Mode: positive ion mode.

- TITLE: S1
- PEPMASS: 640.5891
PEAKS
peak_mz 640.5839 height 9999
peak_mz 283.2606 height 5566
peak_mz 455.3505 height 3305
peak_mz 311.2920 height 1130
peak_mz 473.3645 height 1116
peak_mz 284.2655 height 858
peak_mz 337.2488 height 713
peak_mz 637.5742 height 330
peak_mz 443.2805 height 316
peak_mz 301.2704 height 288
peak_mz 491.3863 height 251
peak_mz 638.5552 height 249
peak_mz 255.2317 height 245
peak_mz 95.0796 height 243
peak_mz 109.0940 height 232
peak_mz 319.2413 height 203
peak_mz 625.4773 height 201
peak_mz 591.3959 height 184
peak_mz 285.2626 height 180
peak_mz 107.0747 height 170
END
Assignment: Best ion formula, uncertain: C39H78NO5+. A better scan would help confirm this. RT = 30.4 min

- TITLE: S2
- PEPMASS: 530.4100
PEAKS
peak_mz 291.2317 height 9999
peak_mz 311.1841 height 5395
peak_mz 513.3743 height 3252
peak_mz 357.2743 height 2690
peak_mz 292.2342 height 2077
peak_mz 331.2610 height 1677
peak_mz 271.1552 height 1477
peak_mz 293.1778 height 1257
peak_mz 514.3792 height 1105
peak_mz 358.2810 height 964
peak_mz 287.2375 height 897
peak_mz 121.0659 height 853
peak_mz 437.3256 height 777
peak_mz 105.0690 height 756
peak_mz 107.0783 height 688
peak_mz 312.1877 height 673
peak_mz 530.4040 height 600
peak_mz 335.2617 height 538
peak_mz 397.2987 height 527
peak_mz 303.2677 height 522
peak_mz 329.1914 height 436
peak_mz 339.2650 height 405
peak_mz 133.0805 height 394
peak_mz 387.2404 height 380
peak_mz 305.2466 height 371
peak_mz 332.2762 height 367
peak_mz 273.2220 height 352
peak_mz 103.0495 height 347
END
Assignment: Best ion formula, uncertain: C29H56NO7+. RT = 28.2 min

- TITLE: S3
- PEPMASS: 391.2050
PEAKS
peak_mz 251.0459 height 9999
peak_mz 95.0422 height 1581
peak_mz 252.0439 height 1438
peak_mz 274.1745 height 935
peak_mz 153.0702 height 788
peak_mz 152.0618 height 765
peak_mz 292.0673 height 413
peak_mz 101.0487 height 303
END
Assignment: Tentatively Isodecyl diphenyl phosphate, CC(C)CCCCCCCOP(=O)(Oc1ccccc1)Oc1ccccc1 or a related isomer (C22H31O4P, [M+H]+). A better scan would help confirm this. (p = 0.69). RT = 29.6 min.
Candidates for C22H31O4P [M+H]+, with the chance of each: Isodecyl diphenyl phosphate, CC(C)CCCCCCCOP(=O)(Oc1ccccc1)Oc1ccccc1, p=0.31 | decyl diphenyl phosphate, CCCCCCCCCCOP(=O)(Oc1ccccc1)Oc1ccccc1, p=0.04 | 3,7-dimethyloctyl diphenyl phosphate, CC(C)CCCC(C)CCOP(=O)(Oc1ccccc1)Oc1ccccc1, p=0.03 | something else, p=0.62
Fragment ions: m/z 153.0702 C12H9+ | m/z 251.0459 C12H12O4P+

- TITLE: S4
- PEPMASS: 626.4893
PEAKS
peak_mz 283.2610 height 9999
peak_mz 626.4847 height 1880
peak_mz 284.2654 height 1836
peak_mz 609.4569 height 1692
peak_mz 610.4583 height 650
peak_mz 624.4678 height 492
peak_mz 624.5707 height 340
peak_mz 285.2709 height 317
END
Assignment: Best ion formula, uncertain: C32H68NO10+. RT = 31.2 min

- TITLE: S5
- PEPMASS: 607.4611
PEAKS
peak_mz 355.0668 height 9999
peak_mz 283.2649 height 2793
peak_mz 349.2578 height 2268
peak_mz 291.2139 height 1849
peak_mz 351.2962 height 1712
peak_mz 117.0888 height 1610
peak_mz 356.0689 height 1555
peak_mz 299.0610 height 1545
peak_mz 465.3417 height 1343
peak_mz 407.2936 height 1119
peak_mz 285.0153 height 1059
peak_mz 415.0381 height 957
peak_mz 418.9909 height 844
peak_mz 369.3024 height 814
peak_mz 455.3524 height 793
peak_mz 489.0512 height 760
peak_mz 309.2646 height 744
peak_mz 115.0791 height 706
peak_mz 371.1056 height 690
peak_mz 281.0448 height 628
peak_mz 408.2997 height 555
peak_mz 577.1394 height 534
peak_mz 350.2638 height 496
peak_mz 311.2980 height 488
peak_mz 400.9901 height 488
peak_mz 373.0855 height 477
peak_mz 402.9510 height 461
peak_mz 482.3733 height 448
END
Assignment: Reads as siloxane background ion. A better scan would help confirm this. (p = 0.91). RT = 30.8 min

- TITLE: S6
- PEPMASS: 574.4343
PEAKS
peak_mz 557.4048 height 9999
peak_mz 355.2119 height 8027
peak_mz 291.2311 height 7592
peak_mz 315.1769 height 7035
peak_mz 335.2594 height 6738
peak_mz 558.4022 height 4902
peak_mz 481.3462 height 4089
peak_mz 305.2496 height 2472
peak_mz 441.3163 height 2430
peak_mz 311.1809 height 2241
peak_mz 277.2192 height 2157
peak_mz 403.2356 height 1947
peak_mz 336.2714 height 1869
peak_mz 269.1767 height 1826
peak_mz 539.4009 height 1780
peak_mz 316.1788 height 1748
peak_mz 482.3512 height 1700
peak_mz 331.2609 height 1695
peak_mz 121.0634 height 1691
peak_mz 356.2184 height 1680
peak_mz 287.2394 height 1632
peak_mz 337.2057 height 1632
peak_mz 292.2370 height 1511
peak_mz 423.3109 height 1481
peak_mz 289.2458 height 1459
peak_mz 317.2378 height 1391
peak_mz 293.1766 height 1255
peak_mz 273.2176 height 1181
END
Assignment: Best ion formula, uncertain: C31H60NO8+. RT = 27.9 min

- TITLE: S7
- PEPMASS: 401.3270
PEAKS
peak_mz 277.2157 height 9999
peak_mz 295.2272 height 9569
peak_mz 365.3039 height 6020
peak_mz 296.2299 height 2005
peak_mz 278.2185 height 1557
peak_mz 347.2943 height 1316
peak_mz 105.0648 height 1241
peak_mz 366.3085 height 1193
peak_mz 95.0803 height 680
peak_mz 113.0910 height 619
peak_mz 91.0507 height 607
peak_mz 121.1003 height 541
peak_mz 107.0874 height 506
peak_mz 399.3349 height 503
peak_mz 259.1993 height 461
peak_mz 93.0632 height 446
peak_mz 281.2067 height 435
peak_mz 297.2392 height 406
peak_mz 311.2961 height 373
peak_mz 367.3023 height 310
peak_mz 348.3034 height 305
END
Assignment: Losses from the precursor: 2 H2O to 365.3039, 3 H2O to 347.2943. By mass alone: 105.0648 C3H9N2O2+. RT = 27.8 min

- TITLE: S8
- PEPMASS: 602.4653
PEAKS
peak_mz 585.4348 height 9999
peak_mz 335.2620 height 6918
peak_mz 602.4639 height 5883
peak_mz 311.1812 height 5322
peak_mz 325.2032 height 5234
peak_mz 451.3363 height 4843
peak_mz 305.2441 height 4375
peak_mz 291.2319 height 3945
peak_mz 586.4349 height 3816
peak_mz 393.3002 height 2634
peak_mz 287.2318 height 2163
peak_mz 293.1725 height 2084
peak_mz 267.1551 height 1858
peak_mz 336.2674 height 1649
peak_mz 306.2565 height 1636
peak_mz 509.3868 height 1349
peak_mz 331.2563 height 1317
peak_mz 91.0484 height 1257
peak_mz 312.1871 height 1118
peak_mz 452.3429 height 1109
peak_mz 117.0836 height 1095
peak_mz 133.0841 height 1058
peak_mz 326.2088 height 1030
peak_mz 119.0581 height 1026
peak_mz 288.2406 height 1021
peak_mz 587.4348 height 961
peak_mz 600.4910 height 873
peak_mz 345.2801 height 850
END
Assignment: Losses from the precursor: NH3 to 585.4348. RT = 30.3 min

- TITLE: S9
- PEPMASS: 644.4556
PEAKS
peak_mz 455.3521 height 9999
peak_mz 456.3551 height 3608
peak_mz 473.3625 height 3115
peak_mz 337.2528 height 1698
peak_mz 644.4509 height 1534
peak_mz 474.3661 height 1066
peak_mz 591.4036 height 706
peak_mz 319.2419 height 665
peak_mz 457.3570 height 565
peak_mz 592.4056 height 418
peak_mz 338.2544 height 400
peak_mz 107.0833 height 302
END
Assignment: Ion C38H62NO7+, likely [M+NH4]+ of C38H58O7; structure open. (p = 0.86). RT = 30.4 min.
Fragment ions: m/z 319.2419 C24H31+ | m/z 337.2528 C24H33O+ | m/z 455.3521 C30H47O3+ | m/z 473.3625 C30H49O4+ | m/z 591.4036 C38H55O5+ (2 H2O + NH3 lost) | m/z 644.4509 precursor

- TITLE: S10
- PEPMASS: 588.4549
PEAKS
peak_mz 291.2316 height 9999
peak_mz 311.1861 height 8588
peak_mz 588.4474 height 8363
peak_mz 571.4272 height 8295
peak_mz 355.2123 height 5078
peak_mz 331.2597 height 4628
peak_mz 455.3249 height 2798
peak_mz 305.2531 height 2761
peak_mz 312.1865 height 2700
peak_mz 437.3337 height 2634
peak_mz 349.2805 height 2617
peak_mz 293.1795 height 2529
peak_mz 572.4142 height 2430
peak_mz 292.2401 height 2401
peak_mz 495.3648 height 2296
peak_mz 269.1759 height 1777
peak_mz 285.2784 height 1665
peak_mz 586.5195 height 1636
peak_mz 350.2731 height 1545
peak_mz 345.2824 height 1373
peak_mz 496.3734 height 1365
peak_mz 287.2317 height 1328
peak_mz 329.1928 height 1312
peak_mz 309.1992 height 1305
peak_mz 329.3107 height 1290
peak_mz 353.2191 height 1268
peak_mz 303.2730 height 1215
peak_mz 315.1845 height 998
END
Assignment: Best ion formula, uncertain: C32H62NO8+. A better scan would help confirm this. (p = 0.70). RT = 28.9 min.
Fragment ions: m/z 269.1759 C15H25O4+ | m/z 285.2784 C18H37O2+ | m/z 291.2316 C19H31O2+ | m/z 292.2401 C19H32O2+• | m/z 293.1795 C20H23NO+• | m/z 311.1861 C17H27O5+ | m/z 353.2191 C16H33O8+ | m/z 455.3249 C25H45NO6+• | m/z 495.3648 C29H51O6+ (C3H11NO2 lost) | m/z 496.3734 C29H52O6+• | m/z 572.4142 C31H58NO8+ (CH4 lost) | m/z 588.4474 precursor

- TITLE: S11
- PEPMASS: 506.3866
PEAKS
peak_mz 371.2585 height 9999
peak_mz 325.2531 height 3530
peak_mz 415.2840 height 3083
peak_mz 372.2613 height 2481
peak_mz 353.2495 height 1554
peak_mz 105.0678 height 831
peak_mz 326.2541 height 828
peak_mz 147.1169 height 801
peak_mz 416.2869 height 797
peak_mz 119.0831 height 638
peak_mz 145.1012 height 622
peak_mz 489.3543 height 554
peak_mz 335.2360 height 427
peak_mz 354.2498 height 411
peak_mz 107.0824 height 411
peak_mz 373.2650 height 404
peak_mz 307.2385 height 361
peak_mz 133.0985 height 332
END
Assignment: By mass alone: 147.1169 C11H15+, 145.1012 C11H13+. RT = 28.0 min

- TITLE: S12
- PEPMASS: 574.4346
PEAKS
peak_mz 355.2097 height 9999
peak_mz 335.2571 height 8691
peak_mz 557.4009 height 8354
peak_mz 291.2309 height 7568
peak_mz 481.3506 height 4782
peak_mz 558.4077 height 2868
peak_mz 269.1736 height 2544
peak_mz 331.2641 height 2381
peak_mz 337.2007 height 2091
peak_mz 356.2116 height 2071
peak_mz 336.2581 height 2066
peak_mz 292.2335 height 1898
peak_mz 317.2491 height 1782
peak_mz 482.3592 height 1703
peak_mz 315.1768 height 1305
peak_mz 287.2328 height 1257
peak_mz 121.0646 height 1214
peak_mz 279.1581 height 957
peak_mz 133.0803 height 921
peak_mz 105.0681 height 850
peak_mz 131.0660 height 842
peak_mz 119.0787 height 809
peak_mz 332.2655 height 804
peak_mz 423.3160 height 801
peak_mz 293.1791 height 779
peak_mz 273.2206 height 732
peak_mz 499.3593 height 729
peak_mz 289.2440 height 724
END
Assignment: Best ion formula, uncertain: C31H60NO8+. RT = 28.0 min

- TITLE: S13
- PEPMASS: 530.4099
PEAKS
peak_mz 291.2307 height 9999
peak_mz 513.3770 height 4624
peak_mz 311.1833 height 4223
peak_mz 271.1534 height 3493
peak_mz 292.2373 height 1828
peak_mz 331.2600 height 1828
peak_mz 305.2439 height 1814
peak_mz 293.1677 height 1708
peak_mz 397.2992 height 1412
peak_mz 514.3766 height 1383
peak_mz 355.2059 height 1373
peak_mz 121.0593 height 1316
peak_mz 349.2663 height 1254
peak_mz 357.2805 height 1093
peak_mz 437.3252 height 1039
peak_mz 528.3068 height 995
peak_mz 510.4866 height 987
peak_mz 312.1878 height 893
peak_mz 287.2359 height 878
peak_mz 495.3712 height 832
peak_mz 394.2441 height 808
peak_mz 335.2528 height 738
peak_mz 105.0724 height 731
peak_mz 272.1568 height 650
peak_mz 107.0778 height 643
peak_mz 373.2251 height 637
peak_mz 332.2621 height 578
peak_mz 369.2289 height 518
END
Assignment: Best ion formula, uncertain: C29H56NO7+. (p = 0.78). RT = 28.1 min.
Fragment ions: m/z 271.1534 C14H23O5+ | m/z 287.2359 C20H31O+ | m/z 291.2307 C19H31O2+ | m/z 373.2251 C19H33O7+ | m/z 397.2992 C26H39NO2+• | m/z 437.3252 C26H45O5+ (C3H11NO2 lost) | m/z 495.3712 C29H51O6+ (H2O + NH3 lost) | m/z 513.3770 C29H53O7+ (NH3 lost) | m/z 514.3766 C28H52NO7+ (CH4 lost)

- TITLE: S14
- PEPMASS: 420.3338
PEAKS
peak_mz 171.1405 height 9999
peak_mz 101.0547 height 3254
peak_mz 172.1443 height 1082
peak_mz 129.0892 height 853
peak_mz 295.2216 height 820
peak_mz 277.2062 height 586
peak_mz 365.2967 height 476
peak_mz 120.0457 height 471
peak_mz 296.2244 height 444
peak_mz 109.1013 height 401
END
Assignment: Best ion formula, uncertain: C22H46NO6+. Some main peaks are unassigned, so the spectrum may be mixed. RT = 29.7 min

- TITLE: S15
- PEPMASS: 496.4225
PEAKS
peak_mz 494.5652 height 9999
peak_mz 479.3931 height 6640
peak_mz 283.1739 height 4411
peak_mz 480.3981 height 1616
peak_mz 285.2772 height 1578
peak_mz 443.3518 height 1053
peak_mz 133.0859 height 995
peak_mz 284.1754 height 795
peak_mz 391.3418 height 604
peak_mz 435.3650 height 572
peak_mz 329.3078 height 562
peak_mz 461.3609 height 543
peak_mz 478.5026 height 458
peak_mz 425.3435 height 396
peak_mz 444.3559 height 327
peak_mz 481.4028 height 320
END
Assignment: Ion C26H58NO7+, likely [M+NH4]+ of C26H54O7; structure open. RT = 30.6 min

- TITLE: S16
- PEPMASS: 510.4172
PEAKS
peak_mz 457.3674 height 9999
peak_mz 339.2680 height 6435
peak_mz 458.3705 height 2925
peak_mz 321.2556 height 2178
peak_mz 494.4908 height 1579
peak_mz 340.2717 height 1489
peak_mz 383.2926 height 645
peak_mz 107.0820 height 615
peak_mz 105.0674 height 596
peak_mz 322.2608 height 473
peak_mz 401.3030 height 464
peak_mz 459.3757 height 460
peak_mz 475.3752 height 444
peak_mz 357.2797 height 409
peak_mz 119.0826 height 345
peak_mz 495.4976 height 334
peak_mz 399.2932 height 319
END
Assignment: Ion C30H56NO5+, likely [M+NH4]+ of C30H52O5; structure open. Some main peaks are unassigned, so the spectrum may be mixed. RT = 29.5 min

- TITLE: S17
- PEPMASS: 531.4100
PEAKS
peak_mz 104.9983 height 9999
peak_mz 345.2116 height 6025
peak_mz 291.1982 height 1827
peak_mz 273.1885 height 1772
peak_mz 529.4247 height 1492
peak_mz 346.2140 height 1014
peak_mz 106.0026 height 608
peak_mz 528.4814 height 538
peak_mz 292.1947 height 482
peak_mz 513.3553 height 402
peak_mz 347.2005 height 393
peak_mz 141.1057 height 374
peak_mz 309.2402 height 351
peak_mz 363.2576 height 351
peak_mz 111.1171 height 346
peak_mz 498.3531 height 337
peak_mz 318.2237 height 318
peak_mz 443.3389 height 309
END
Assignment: [M+H]+ of C30H58O5S; probably CCCCCCCCCCCCOC(=O)CCSCCC(=O)OCCCCCCC(O)CCCCC or a near isomer. Class: Carboxylic acids and derivatives. (p = 0.75). RT = 30.0 min.
Candidates for C30H58O5S [M+H]+, with the chance of each: CCCCCCCCCCCCOC(=O)CCSCCC(=O)OCCCCCCC(O)CCCCC, p=0.19 | Didodecyl 3,3'-sulphinylbispropionate, CCCCCCCCCCCCOC(=O)CC[S+]([O-])CCC(=O)OCCCCCCCCCCCC, p=0.18 | something else, p=0.63
Fragment ions: m/z 273.1885 C15H29O2S+ | m/z 291.1982 C15H31O3S+ | m/z 345.2116 C18H33O4S+

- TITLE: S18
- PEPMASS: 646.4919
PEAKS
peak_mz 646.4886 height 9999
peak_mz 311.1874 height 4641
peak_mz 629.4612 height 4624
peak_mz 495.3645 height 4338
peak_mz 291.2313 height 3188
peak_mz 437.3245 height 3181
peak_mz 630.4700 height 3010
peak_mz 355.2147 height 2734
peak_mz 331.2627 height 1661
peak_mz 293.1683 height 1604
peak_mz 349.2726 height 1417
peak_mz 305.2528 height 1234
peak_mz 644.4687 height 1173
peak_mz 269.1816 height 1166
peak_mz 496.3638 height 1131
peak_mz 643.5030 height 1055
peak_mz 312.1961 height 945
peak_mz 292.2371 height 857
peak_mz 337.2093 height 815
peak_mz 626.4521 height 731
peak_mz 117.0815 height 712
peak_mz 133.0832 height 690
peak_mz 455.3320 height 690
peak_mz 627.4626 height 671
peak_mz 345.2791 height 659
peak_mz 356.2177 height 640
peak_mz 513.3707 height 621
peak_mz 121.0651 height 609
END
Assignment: Best ion formula, uncertain: C35H68NO9+. (p = 0.63). RT = 29.9 min.
Fragment ions: m/z 121.0651 C8H9O+ | m/z 291.2313 C19H31O2+ | m/z 311.1874 C17H27O5+ | m/z 312.1961 C20H26NO2+ | m/z 331.2627 C22H35O2+ | m/z 345.2791 C23H37O2+ | m/z 349.2726 C22H37O3+ | m/z 513.3707 C28H51NO7+• | m/z 629.4612 C35H65O9+ (NH3 lost) | m/z 646.4886 precursor

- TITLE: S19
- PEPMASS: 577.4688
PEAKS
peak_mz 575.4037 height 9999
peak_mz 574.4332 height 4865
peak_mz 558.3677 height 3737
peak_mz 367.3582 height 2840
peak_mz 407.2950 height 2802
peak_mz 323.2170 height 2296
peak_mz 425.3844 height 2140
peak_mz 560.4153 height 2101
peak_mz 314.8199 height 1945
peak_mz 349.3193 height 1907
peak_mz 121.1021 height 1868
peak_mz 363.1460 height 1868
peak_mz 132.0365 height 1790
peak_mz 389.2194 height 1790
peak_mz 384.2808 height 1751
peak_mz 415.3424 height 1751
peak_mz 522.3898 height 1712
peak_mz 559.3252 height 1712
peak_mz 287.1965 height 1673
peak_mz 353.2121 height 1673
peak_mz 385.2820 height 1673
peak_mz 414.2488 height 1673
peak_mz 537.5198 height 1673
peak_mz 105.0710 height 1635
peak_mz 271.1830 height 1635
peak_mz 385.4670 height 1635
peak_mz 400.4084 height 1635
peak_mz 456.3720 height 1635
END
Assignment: Best ion formula, uncertain: C32H65O8+. Another ion of the same compound would help confirm this. RT = 31.9 min

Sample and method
Organism or sample type: Bacillus velezensis
Mass spectrometer: micrOTOF-Q II
Preparation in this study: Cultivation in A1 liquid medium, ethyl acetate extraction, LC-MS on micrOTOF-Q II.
Material: culture extract
Extract: ethyl acetate
Medium: A1 liquid medium
Project: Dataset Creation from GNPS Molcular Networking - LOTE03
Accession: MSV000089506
